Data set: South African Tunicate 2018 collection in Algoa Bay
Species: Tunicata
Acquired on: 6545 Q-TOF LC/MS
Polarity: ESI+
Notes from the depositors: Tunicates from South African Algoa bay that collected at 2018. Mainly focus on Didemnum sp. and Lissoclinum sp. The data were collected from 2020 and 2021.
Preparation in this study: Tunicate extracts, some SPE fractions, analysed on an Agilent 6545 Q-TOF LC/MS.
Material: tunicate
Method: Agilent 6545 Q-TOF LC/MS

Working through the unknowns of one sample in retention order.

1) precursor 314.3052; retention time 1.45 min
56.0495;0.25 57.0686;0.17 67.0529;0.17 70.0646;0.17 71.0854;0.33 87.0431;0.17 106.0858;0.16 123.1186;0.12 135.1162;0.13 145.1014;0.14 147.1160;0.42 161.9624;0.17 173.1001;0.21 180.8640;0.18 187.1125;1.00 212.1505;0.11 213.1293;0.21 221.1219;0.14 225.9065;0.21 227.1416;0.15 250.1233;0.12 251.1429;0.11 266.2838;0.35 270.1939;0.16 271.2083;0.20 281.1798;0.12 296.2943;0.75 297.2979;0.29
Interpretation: Tentative composition C19H40NO2+. Some main peaks are unassigned, so the spectrum may be mixed.

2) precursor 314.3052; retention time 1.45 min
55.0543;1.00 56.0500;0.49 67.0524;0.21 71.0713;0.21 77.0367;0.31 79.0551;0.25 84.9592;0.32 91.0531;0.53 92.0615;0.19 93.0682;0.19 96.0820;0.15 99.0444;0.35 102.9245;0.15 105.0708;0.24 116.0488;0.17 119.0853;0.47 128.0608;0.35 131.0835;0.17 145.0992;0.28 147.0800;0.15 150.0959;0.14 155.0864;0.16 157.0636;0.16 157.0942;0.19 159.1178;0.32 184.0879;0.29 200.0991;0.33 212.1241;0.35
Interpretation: Tentative composition C19H40NO2+.

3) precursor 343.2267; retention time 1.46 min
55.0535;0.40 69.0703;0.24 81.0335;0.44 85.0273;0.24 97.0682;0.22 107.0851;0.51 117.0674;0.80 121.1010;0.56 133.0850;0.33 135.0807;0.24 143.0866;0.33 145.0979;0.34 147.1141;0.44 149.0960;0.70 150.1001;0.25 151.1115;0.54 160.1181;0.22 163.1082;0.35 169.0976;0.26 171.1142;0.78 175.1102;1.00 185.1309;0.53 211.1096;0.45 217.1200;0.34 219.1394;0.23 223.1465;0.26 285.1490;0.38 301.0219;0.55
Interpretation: Tentative composition C22H31O3+.

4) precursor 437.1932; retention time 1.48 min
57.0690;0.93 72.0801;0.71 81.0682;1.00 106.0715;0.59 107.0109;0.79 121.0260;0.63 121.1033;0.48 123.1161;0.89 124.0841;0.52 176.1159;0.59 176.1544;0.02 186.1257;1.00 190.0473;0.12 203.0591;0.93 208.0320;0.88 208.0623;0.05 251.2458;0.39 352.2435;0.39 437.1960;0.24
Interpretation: Tentative composition C24H30NaO6+. This scan alone may not settle the call.

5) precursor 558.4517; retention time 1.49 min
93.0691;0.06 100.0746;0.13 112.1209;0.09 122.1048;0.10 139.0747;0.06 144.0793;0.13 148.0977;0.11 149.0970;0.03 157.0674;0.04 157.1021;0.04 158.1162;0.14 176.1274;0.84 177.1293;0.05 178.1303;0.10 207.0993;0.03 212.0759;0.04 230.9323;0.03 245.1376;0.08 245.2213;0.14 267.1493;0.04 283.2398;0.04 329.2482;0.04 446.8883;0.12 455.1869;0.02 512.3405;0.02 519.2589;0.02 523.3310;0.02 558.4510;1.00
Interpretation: Tentative composition C35H60NO4+.

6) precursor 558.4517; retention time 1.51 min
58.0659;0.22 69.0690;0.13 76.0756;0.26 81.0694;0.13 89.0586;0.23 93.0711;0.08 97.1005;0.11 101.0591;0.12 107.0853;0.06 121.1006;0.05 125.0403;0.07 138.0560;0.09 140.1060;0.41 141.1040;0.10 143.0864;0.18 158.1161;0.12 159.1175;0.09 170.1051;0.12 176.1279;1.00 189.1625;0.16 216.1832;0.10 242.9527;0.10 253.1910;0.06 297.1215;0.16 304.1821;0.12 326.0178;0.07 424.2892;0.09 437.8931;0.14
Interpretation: Tentative composition C35H60NO4+.
Peaks:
- 69.0690 C5H9+
- 81.0694 C6H9+
- 97.1005 C7H13+
- 101.0591 C5H9O2+
- 107.0853 C8H11+
- 121.1006 C9H13+
- 143.0864 C11H11+
- 159.1175 C12H15+
- 176.1279 C8H18NO3+
- 304.1821 C22H24O+•

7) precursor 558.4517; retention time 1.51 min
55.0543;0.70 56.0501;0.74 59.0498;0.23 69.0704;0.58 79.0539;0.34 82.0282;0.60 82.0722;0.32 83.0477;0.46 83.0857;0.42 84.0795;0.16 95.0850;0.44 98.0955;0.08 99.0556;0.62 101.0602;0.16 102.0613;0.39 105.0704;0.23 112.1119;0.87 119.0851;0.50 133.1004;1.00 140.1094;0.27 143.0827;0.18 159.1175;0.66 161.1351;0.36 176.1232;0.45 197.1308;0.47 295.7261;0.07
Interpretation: Tentative composition C35H60NO4+.
Peaks:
- 55.0543 C4H7+
- 59.0498 C3H7O+
- 69.0704 C5H9+
- 79.0539 C6H7+
- 83.0857 C6H11+
- 95.0850 C7H11+
- 105.0704 C8H9+
- 119.0851 C9H11+
- 133.1004 C10H13+
- 159.1175 C12H15+

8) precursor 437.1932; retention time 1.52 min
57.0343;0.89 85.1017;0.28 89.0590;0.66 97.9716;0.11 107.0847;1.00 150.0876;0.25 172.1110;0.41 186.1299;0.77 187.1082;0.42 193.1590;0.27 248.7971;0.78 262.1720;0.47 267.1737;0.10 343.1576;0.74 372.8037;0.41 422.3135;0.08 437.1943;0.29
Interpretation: Tentative composition C24H30NaO6+. This scan alone may not settle the call.
Peaks:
- 57.0343 C3H5O+
- 85.1017 C6H13+
- 107.0847 C8H11+
- 187.1082 C11H16NaO+
- 193.1590 C13H21O+
- 262.1720 C20H22+•
- 267.1737 C19H23O+
- 437.1943 precursor

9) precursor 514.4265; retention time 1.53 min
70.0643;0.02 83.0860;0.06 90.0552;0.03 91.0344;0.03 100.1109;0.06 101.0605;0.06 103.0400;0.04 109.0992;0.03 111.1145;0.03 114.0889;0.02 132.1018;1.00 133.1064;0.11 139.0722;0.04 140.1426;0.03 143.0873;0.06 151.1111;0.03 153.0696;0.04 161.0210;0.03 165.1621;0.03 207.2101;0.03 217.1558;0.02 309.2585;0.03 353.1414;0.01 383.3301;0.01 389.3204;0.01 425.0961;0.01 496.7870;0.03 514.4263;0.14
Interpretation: Tentative composition C33H56NO3+.
Peaks:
- 83.0860 C6H11+
- 101.0605 C5H9O2+
- 132.1018 C6H14NO2+
- 153.0696 C12H9+
- 514.4263 precursor

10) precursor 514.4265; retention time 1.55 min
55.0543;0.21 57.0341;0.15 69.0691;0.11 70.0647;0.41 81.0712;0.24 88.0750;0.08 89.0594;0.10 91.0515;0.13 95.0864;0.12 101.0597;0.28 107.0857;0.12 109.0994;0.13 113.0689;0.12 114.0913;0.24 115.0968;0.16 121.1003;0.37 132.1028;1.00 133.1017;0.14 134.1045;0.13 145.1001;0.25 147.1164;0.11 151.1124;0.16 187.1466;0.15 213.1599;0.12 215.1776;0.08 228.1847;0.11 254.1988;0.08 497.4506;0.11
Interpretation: Fragments with one fitting formula: 151.1124 C10H15O+, 147.1164 C11H15+, 133.1017 C10H13+, 121.1003 C9H13+, 114.0913 C6H12NO+, 107.0857 C8H11+, 101.0597 C5H9O2+, 89.0594 C4H9O2+, 88.0750 C4H10NO+, 70.0647 C4H8N+, 69.0691 C5H9+, 57.0341 C3H5O+, 55.0543 C4H7+.

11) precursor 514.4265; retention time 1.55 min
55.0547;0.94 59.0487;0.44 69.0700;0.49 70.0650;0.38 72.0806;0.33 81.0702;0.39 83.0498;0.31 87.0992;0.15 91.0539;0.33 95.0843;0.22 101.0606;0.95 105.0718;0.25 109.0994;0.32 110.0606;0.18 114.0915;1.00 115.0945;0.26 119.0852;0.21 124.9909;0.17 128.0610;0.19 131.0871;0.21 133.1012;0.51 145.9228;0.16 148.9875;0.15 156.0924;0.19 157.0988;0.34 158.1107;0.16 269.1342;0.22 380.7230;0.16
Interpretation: Fragments with one fitting formula: 133.1012 C10H13+, 119.0852 C9H11+, 114.0915 C6H12NO+, 110.0606 C6H8NO+, 91.0539 C7H7+, 83.0498 C5H7O+, 81.0702 C6H9+, 72.0806 C4H10N+, 70.0650 C4H8N+, 69.0700 C5H9+, 59.0487 C3H7O+, 55.0547 C4H7+.

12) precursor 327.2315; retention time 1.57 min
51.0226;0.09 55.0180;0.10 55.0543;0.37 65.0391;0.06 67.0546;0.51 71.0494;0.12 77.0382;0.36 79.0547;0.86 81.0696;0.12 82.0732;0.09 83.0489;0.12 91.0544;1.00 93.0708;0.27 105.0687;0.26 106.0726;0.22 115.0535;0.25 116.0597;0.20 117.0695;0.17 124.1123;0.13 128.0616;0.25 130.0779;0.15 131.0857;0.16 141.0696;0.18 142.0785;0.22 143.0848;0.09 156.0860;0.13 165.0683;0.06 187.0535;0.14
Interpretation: Likely formula C22H30O2 ([M+H]+, ion C22H31O2+).
Peaks:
- 51.0226 C4H3+
- 55.0180 C3H3O+
- 55.0543 C4H7+
- 65.0391 C5H5+
- 67.0546 C5H7+
- 71.0494 C4H7O+
- 77.0382 C6H5+
- 79.0547 C6H7+
- 81.0696 C6H9+
- 83.0489 C5H7O+
- 91.0544 C7H7+
- 93.0708 C7H9+
- 115.0535 C9H7+
- 117.0695 C9H9+
- 128.0616 C10H8+•
- 130.0779 C10H10+•
- 131.0857 C10H11+
- 141.0696 C11H9+
- 142.0785 C11H10+•

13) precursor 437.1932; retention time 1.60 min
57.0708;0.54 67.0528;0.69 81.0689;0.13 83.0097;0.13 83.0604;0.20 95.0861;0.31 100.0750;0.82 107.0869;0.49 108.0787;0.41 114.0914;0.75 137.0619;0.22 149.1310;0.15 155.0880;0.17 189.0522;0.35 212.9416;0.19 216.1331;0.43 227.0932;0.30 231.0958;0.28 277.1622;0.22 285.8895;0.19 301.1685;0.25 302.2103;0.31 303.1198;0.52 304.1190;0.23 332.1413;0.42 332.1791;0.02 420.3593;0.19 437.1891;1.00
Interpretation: Fragments with one fitting formula: 114.0914 C6H12NO+, 95.0861 C7H11+, 83.0604 C4H7N2+, 81.0689 C6H9+.

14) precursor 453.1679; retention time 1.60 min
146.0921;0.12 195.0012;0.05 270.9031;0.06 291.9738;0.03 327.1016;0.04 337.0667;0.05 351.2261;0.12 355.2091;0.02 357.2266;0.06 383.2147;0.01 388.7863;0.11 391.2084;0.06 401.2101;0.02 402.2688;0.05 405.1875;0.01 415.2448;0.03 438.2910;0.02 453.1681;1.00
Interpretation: Tentative composition C24H30KO6+. This scan alone may not settle the call.

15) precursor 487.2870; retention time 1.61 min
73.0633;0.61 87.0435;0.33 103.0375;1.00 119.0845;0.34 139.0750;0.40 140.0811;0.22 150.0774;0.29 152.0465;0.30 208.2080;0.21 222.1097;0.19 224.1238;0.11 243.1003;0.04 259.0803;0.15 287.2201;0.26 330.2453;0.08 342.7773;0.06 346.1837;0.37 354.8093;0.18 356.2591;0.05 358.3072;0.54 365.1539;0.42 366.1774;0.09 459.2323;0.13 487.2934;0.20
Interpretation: Fragments with one fitting formula: 140.0811 C6H10N3O+, 87.0435 C4H7O2+.

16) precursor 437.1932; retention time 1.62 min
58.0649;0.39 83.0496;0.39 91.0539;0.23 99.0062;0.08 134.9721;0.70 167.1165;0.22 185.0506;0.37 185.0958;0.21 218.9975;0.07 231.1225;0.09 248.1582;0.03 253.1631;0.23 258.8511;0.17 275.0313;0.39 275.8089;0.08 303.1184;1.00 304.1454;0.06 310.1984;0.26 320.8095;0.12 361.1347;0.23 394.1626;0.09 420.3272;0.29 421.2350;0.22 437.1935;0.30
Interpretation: Tentative composition C24H30NaO6+. This scan alone may not settle the call. Some main peaks are unassigned, so the spectrum may be mixed.

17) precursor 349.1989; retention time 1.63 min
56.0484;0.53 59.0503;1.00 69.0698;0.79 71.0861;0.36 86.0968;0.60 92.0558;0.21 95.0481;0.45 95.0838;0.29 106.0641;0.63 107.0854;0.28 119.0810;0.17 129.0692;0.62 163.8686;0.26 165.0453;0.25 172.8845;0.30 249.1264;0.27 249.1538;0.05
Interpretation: Fragments with one fitting formula: 129.0692 C10H9+, 119.0810 C4H11N2O2+, 107.0854 C8H11+, 86.0968 C5H12N+, 71.0861 C5H11+, 69.0698 C5H9+.

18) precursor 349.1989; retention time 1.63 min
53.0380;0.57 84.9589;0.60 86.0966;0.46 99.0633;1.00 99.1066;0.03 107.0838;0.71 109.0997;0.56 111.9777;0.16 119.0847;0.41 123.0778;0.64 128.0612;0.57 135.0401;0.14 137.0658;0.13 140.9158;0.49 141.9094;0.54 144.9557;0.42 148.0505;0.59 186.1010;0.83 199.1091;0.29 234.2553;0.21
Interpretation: Fragments with one fitting formula: 119.0847 C9H11+, 86.0966 C5H12N+, 53.0380 C4H5+.

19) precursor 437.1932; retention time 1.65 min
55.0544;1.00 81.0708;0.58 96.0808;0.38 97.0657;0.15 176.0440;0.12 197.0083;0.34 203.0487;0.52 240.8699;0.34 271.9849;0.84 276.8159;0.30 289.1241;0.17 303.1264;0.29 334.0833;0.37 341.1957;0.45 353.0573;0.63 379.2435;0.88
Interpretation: Tentative composition C24H30NaO6+. This scan alone may not settle the call. Some main peaks are unassigned, so the spectrum may be mixed.
